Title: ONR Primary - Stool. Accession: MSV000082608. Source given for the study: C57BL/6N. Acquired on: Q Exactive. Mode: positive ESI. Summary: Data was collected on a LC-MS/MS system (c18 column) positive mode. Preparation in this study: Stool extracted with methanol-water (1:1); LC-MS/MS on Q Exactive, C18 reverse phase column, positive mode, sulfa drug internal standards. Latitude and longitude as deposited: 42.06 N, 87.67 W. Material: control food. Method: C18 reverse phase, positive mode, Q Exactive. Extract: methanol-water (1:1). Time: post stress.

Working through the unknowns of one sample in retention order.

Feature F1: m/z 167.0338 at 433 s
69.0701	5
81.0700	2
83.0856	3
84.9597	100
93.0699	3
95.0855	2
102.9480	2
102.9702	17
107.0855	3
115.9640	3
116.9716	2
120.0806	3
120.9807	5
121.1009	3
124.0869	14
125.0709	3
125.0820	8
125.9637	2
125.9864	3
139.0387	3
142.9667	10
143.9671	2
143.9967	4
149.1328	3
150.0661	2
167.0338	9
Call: Probably not a sample metabolite as such: calcium adduct ion, CaC3H10N3ONa+.

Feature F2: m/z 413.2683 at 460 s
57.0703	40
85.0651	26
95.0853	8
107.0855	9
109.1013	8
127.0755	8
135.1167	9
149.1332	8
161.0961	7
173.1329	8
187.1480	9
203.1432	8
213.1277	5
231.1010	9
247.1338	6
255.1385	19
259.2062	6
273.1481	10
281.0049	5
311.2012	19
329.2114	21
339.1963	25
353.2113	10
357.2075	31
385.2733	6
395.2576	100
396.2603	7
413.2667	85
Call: Likely formula C26H36O4 ([M+H]+, ion C26H37O4+).
Chance of each structure for C26H36O4 [M+H]+: 8% C=C(C)C1CC23C(=O)C(C(=O)CC(C)C)=C(O)C(CC=C(C)C)(CC2C1(C)C)C3=O; 8% C=C(C)C1CC23C(=O)C(C(=O)C(C)CC)=C(O)C(CC=C(C)C)(CC2C1(C)C)C3=O; 4% C=C(CCC=C(C)C)C1CC23C(=O)C(C(=O)C(C)C)=C(O)C(C)(CC2C1(C)C)C3=O; 80% none of these
Peak assignments: m/z 57.0703 C4H9+; m/z 85.0651 C5H9O+; m/z 95.0853 C7H11+; m/z 107.0855 C8H11+; m/z 109.1013 C8H13+; m/z 127.0755 C7H11O2+; m/z 135.1167 C10H15+; m/z 149.1332 C11H17+; m/z 161.0961 C11H13O+; m/z 173.1329 C13H17+; m/z 187.1480 C14H19+; m/z 203.1432 C14H19O+; m/z 213.1277 C15H17O+; m/z 231.1010 C14H15O3+; m/z 255.1385 C17H19O2+; m/z 259.2062 C18H27O+; m/z 273.1481 C17H21O3+; m/z 311.2012 C21H27O2+; m/z 329.2114 C21H29O3+ (loss of C5H8O); m/z 339.1963 C22H27O3+ (loss of C4H10O); m/z 353.2113 C23H29O3+ (loss of C3H8O); m/z 385.2733 C25H37O3+ (loss of CO); m/z 395.2576 C26H35O3+ (loss of H2O); m/z 413.2667 C26H37O4+ precursor

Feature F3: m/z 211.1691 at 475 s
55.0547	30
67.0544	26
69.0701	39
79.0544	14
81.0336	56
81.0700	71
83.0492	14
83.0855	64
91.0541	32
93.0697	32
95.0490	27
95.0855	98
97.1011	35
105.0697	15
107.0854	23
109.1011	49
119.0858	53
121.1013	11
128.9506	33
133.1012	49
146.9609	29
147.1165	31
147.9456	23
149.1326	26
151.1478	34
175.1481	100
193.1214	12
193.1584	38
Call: Likely the lipid FA 13:1;O (C13H24O3, [M+H-H2O]+).
Peak assignments: m/z 55.0547 C4H7+; m/z 67.0544 C5H7+; m/z 69.0701 C5H9+; m/z 79.0544 C6H7+; m/z 81.0336 C5H5O+; m/z 81.0700 C6H9+; m/z 83.0492 C5H7O+; m/z 83.0855 C6H11+; m/z 91.0541 C7H7+; m/z 93.0697 C7H9+; m/z 95.0490 C6H7O+; m/z 95.0855 C7H11+; m/z 97.1011 C7H13+; m/z 105.0697 C8H9+; m/z 107.0854 C8H11+; m/z 109.1011 C8H13+; m/z 121.1013 C9H13+ (loss of C4H10O2); m/z 133.1012 C10H13+ (loss of C3H10O2); m/z 147.1165 C11H15+ (loss of C2H8O2); m/z 149.1326 C11H17+ (loss of C2H6O2); m/z 151.1478 C11H19+ (loss of C2H4O2); m/z 175.1481 C13H19+ (loss of 2 H2O); m/z 193.1584 C13H21O+ (loss of H2O)

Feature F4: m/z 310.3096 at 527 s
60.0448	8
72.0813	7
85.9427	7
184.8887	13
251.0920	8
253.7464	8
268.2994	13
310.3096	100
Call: Likely formula C20H39NO ([M+H]+, ion C20H40NO+).

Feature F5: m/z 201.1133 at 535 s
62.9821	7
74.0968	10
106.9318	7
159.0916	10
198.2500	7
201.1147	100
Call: Best ion formula, uncertain: C11H13N4+.

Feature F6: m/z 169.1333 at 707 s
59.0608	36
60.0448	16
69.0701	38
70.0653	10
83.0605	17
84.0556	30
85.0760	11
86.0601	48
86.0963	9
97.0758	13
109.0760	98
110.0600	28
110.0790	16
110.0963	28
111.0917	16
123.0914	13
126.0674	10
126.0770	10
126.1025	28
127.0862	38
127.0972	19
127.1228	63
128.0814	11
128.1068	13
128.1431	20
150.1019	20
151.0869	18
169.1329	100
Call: Likely formula C9H16N2O ([M+H]+, ion C9H17N2O+).
Peak assignments: m/z 59.0608 C2H7N2+; m/z 60.0448 C2H6NO+; m/z 69.0701 C5H9+; m/z 70.0653 C4H8N+ (loss of C5H9NO); m/z 83.0605 C4H7N2+ (loss of C5H10O); m/z 85.0760 C4H9N2+ (loss of C5H8O); m/z 86.0601 C4H8NO+ (loss of C5H9N); m/z 86.0963 C5H12N+ (loss of C4H5NO); m/z 97.0758 C5H9N2+ (loss of C4H8O); m/z 109.0760 C6H9N2+ (loss of C3H8O); m/z 110.0600 C6H8NO+ (loss of C3H9N); m/z 110.0963 C7H12N+ (loss of C2H5NO); m/z 111.0917 C6H11N2+ (loss of C3H6O); m/z 123.0914 C7H11N2+ (loss of C2H6O); m/z 127.0862 C6H11N2O+ (loss of C3H6); m/z 127.1228 C7H15N2+ (loss of C2H2O); m/z 128.1068 C7H14NO+ (loss of C2H3N); m/z 169.1329 C9H17N2O+ precursor
